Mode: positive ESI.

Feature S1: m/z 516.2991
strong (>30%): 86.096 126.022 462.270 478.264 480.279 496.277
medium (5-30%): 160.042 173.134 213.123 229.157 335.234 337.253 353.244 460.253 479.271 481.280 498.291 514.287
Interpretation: [M+H]+ of C26H45NO7S; probably taurohyocholic acid, CC(CCC(=O)NCCS(=O)(=O)O)C1CCC2C3C(O)C(O)C4CC(O)CCC4(C)C3CCC12C or a near isomer. Likely class: Steroids and steroid derivatives. Eluted at 4.2 min.
Assigned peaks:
- 86.096: C5H12N+
- 126.022: C2H8NO3S+
- 160.042: C6H10NO2S+
- 173.134: C13H17+
- 229.157: C16H21O+
- 335.234: C24H31O+
- 353.244: C24H33O2+
- 462.270: C26H40NO4S+ (3 H2O lost)
- 480.279: C26H42NO5S+ (2 H2O lost)
- 498.291: C26H44NO6S+ (H2O lost)
Structure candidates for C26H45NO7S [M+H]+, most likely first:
- 0.24 taurohyocholic acid, CC(CCC(=O)NCCS(=O)(=O)O)C1CCC2C3C(O)C(O)C4CC(O)CCC4(C)C3CCC12C
- 0.05 CC(CCC(=O)NCCS(=O)(=O)O)C1CCC2C3CC(O)C4CC(O)CCC4(C)C3CC(O)C12C
- 0.03 CC(CCC(=O)NCCS(=O)(=O)O)C1CCC2C3(O)CCC4CC(O)CCC4(C)C3CC(O)C12C
- 0.68 none of these

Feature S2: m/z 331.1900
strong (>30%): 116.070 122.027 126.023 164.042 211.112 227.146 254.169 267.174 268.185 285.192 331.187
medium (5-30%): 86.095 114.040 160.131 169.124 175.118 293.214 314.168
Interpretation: Neutral losses: CH2O2 + H2O to 267.174. Small ions: 116.070 C5H10NO2+, 86.095 C5H12N+. Eluted at 3.9 min.

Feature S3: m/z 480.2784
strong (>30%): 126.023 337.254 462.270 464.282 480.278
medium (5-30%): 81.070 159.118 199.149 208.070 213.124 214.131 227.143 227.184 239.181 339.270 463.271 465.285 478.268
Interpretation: The ion is C26H42NO5S+. Eluted at 4.3 min.
Assigned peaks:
- 81.070: C6H9+
- 126.023: C2H8NO3S+
- 199.149: C15H19+
- 227.143: C16H19O+
- 227.184: C14H27S+
- 462.270: C26H40NO4S+ (H2O lost)
- 480.278: C26H42NO5S+ precursor

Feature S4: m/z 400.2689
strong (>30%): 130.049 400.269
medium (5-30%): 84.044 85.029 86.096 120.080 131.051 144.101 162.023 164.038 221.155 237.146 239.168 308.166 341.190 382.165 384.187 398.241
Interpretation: Best ion formula, uncertain: C21H38NO6+. This scan alone may not settle the call. Eluted at 4.5 min.
Assigned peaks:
- 84.044: C4H6NO+
- 85.029: C4H5O2+
- 86.096: C5H12N+
- 120.080: C8H10N+
- 130.049: C5H8NO3+
- 144.101: C7H14NO2+
- 221.155: C14H21O2+
- 237.146: C14H21O3+
- 400.269: C21H38NO6+ precursor

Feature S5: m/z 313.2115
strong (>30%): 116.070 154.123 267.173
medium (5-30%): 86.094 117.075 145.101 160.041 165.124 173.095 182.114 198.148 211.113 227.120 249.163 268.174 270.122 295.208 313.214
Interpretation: Best ion formula, uncertain: C16H29N2O4+. This scan alone may not settle the call. Some main peaks are unassigned, so the spectrum may be mixed. Eluted at 4.1 min.

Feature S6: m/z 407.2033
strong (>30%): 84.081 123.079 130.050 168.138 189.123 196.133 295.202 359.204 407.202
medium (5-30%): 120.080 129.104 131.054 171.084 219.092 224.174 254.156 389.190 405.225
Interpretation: Neutral losses: H2O to 389.190. Small ions: 84.081 C5H10N+. Eluted at 4.3 min.

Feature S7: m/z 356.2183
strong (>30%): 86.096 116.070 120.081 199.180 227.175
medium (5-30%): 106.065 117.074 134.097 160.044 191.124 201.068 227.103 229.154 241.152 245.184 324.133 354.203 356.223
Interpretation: C17H30N3O5+; most likely C17H29N3O5 as [M+H]+. No structure assigned. This scan alone may not settle the call. Eluted at 3.1 min.
Assigned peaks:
- 86.096: C5H12N+
- 106.065: C7H8N+
- 116.070: C5H10NO2+
- 120.081: C8H10N+
- 134.097: C9H12N+
- 199.180: C11H23N2O+
- 227.103: C10H15N2O4+
- 227.175: C12H23N2O2+
- 229.154: C11H21N2O3+
- 241.152: C12H21N2O3+
- 245.184: C12H25N2O3+
Structure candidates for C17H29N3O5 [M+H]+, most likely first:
- 0.11 CCCNC1OC1C(=O)NC(C(=O)N1CCCC1C(=O)O)C(C)CC
- 0.04 CCCNC(=O)C1OC1NC(C(=O)N1CCCC1C(=O)O)C(C)CC
- 0.85 none of these

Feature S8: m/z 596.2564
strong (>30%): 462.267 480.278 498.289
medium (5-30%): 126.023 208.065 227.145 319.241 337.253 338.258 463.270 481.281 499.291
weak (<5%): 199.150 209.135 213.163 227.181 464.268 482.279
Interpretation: Tentatively 3-Sulfocholyltaurine, CC(CCC(=O)NCCS(=O)(=O)O)C1CCC2C3C(O)CC4CC(OS(=O)(=O)O)CCC4(C)C3CC(O)C12C or a related isomer (C26H45NO10S2, [M+H]+). Eluted at 4.4 min.
Assigned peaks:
- 126.023: C2H8NO3S+
- 208.065: C7H14NO4S+
- 213.163: C16H21+
- 319.241: C24H31+
- 498.289: C26H44NO6S+ (H2O4S lost)
Structure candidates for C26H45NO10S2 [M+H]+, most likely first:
- 0.32 3-Sulfocholyltaurine, CC(CCC(=O)NCCS(=O)(=O)O)C1CCC2C3C(O)CC4CC(OS(=O)(=O)O)CCC4(C)C3CC(O)C12C
- 0.07 CC(CCC(=O)NCCS(=O)(=O)O)C1CCC2C3C(OS(=O)(=O)O)CC4CC(O)CCC4(C)C3CC(O)C12C
- 0.03 CC(CCC(=O)NCCS(=O)(=O)O)C1CCC2C3C(OS(=O)(=O)O)C(O)C4CC(O)CCC4(C)C3CCC12C
- 0.58 none of these

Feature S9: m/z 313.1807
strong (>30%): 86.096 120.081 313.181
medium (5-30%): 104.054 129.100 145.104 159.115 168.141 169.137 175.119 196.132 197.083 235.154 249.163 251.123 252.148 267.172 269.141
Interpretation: Neutral losses: CH2O2 + H2O to 249.163. Small ions: 86.096 C5H12N+. Eluted at 3.3 min.

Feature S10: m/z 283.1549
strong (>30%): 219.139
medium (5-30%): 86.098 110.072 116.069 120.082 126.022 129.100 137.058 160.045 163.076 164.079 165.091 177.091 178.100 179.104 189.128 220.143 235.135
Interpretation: Formula candidates: C14H24N2O2P+, score 0.16. Neutral losses: CH2O2 + H2O to 219.139. Small ions: 86.098 C5H12N+. Eluted at 3.2 min.

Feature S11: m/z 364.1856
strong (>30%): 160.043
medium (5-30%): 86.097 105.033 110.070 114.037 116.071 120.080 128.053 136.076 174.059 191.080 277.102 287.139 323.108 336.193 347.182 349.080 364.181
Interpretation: Best ion formula, uncertain: C18H26N3O5+. This scan alone may not settle the call. Some main peaks are unassigned, so the spectrum may be mixed. Eluted at 3.3 min.

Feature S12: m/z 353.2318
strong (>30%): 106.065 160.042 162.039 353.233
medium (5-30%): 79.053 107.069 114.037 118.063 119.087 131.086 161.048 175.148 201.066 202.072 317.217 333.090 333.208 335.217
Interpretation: Best ion formula, uncertain: C20H33O5+. Some main peaks are unassigned, so the spectrum may be mixed. Eluted at 4.2 min.

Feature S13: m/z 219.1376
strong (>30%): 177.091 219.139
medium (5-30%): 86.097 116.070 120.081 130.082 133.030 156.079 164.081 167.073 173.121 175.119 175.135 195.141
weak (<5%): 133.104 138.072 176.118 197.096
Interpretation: Neutral losses: C3H6 to 177.091. Small ions: 86.097 C5H12N+. Eluted at 3.2 min.

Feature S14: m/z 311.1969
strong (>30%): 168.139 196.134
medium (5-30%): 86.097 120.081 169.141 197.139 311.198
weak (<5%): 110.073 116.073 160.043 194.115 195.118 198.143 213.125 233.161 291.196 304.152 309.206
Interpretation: C16H27N2O4+; most likely C16H26N2O4 as [M+H]+. No structure assigned. Eluted at 3.5 min.
Assigned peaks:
- 86.097: C5H12N+
- 120.081: C8H10N+
- 168.139: C10H18NO+
- 196.134: C11H18NO2+
- 311.198: C16H27N2O4+ precursor
Structure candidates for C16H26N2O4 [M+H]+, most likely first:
- 0.13 CC(C)(C)CC(=O)N1CCCC1C(=O)N1CCC(C(=O)O)C1
- 0.06 CCCCCC(=O)N1CCCC1C(=O)N1CCCC1C(=O)O (in silico)
- 0.81 none of these

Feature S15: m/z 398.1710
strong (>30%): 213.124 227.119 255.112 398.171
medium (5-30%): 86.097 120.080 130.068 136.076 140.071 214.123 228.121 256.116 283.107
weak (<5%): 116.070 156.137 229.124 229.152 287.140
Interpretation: C21H24N3O5+; most likely C21H23N3O5 as [M+H]+. No structure assigned. Eluted at 3.4 min.
Assigned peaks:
- 86.097: C5H12N+
- 116.070: C5H10NO2+
- 120.080: C8H10N+
- 136.076: C8H10NO+
- 140.071: C7H10NO2+
- 156.137: C9H18NO+
- 213.124: C10H17N2O3+
- 214.123: C14H16NO+
- 227.119: C14H15N2O+
- 255.112: C15H15N2O2+
- 283.107: C16H15N2O3+
- 287.140: C16H19N2O3+
- 398.171: C21H24N3O5+ precursor
Structure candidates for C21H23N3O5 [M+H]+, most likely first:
- 0.21 O=C(Cc1c[nH]c2ccccc12)C(=O)N1CCCC1C(=O)N1CCCC1C(=O)O (in silico)
- 0.79 none of these

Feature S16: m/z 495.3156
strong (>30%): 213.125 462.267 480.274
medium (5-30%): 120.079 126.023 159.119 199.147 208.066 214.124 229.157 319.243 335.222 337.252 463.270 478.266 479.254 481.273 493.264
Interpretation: Best ion formula, uncertain: C25H43N4O6+. Eluted at 4.1 min.
Assigned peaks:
- 120.079: C8H10N+
- 199.147: C15H19+
- 213.125: C10H17N2O3+
- 214.124: C14H16NO+
- 335.222: C20H31O4+

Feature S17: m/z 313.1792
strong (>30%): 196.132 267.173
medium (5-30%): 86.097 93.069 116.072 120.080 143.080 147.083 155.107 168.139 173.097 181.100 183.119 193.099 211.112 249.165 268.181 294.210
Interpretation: Neutral losses: CH2O2 to 267.173, CH2O2 + H2O to 249.165. Small ions: 116.072 C5H10NO2+, 86.097 C5H12N+. Eluted at 3.9 min.

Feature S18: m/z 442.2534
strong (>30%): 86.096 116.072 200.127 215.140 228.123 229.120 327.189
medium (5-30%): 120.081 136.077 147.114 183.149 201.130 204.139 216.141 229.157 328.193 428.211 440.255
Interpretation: Tentatively COC(=O)CCC(=O)NC(CC(C)C)C(=O)NC(C(=O)N1CCCC1C(=O)O)C(C)C or a related isomer (C21H35N3O7, [M+H]+). Eluted at 3.2 min.
Assigned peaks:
- 86.096: C5H12N+
- 116.072: C5H10NO2+
- 120.081: C8H10N+
- 136.077: C8H10NO+
- 147.114: C6H15N2O2+
- 183.149: C10H19N2O+
- 200.127: C10H18NO3+
- 204.139: C13H18NO+
- 215.140: C10H19N2O3+
- 228.123: C11H18NO4+
- 229.157: C16H21O+
- 327.189: C16H27N2O5+
Structure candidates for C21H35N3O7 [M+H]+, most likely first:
- 0.11 COC(=O)CCC(=O)NC(CC(C)C)C(=O)NC(C(=O)N1CCCC1C(=O)O)C(C)C
- 0.03 CC(C)CC(NC(=O)CCCC(=O)O)C(=O)NC(C(=O)N1CCCC1C(=O)O)C(C)C (in silico)
- 0.86 none of these

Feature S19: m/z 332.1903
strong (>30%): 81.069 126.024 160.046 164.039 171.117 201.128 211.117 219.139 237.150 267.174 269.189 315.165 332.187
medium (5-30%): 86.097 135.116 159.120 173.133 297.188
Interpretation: Best ion formula, uncertain: C16H30NO4S+. This scan alone may not settle the call. Eluted at 4.0 min.
Assigned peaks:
- 81.069: C6H9+
- 135.116: C10H15+
- 159.120: C9H19S+
- 164.039: C5H10NO3S+
- 171.117: C13H15+
- 173.133: C13H17+
- 201.128: C14H17O+
- 211.117: C12H19OS+
- 219.139: C14H19O2+
- 315.165: C16H27O4S+ (NH3 lost)
- 332.187: C16H30NO4S+ precursor

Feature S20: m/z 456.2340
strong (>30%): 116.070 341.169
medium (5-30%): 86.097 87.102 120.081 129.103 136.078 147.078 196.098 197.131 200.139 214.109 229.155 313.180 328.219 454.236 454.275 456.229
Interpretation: Small ions: 116.070 C5H10NO2+, 86.097 C5H12N+. Eluted at 3.6 min.

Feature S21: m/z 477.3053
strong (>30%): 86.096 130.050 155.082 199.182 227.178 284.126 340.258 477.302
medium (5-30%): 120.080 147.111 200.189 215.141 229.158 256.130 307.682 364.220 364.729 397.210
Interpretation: Small ions: 86.096 C5H12N+. Eluted at 3.6 min.

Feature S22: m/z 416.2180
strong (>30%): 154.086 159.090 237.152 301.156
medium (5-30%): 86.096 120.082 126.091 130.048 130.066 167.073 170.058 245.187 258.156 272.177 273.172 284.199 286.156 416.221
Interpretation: C22H30N3O5+; most likely C22H29N3O5 as [M+H]+. No structure assigned. This scan alone may not settle the call. Eluted at 3.7 min.
Assigned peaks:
- 86.096: C5H12N+
- 120.082: C8H10N+
- 126.091: C7H12NO+
- 130.066: C9H8N+
- 154.086: C8H12NO2+
- 159.090: C10H11N2+
- 170.058: C11H8NO+
- 272.177: C16H22N3O+
- 286.156: C16H20N3O2+
- 301.156: C17H21N2O3+
- 416.221: C22H30N3O5+ precursor

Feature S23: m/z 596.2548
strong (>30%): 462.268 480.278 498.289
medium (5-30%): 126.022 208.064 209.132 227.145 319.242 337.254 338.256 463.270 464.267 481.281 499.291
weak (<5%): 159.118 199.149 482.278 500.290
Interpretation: Tentatively 3-Sulfocholyltaurine, CC(CCC(=O)NCCS(=O)(=O)O)C1CCC2C3C(O)CC4CC(OS(=O)(=O)O)CCC4(C)C3CC(O)C12C or a related isomer (C26H45NO10S2, [M+H]+). Eluted at 3.9 min.
Assigned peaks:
- 126.022: C2H8NO3S+
- 199.149: C15H19+
- 208.064: C7H14NO4S+
- 209.132: C16H17+
- 498.289: C26H44NO6S+ (H2O4S lost)
Structure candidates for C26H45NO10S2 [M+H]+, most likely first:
- 0.32 3-Sulfocholyltaurine, CC(CCC(=O)NCCS(=O)(=O)O)C1CCC2C3C(O)CC4CC(OS(=O)(=O)O)CCC4(C)C3CC(O)C12C
- 0.07 CC(CCC(=O)NCCS(=O)(=O)O)C1CCC2C3C(OS(=O)(=O)O)CC4CC(O)CCC4(C)C3CC(O)C12C
- 0.03 CC(CCC(=O)NCCS(=O)(=O)O)C1CCC2C3C(OS(=O)(=O)O)C(O)C4CC(O)CCC4(C)C3CCC12C
- 0.58 none of these

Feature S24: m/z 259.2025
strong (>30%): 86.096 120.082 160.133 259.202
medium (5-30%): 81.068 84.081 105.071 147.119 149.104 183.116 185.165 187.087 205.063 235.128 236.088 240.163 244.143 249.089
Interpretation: C13H27N2O3+; most likely C13H26N2O3 as [M+H]+. No structure assigned. Eluted at 3.2 min.
Assigned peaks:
- 81.068: C6H9+
- 84.081: C5H10N+
- 86.096: C5H12N+
- 105.071: C8H9+
- 120.082: C8H10N+
- 160.133: C8H18NO2+ (C5H9NO lost)
- 185.165: C10H21N2O+ (C3H6O2 lost)
- 259.202: C13H27N2O3+ precursor

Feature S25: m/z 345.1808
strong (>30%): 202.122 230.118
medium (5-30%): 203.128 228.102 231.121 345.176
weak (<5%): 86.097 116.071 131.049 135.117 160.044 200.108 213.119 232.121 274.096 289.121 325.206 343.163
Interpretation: C19H25N2O4+; most likely C19H24N2O4 as [M+H]+. No structure assigned. Eluted at 3.7 min.
Assigned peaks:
- 202.122: C13H16NO+
- 228.102: C14H14NO2+
- 230.118: C14H16NO2+
Structure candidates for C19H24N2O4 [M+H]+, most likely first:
- 0.16 CC(C)C(NC(=O)C=Cc1ccccc1)C(=O)N1CCCC1C(=O)O
- 0.07 O=C(O)C1CCCN1C(=O)C1CCCN1C(=O)CCc1ccccc1 (in silico)
- 0.77 none of these

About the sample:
Organism: Mus musculus
Acquired on: maXis
Treatment: high-fat diet
Genotype: Cd8a knockout
Extract: ethanol-water (9:1)
Health: NASH, obesity, HCC,CD8KO, ABX
Time: 11 months
Material: feces
Antibiotics: ampicillin, vancomycin, neomycin, metronidazole
Method: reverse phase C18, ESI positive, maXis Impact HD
Strain: C57Bl/6
Project: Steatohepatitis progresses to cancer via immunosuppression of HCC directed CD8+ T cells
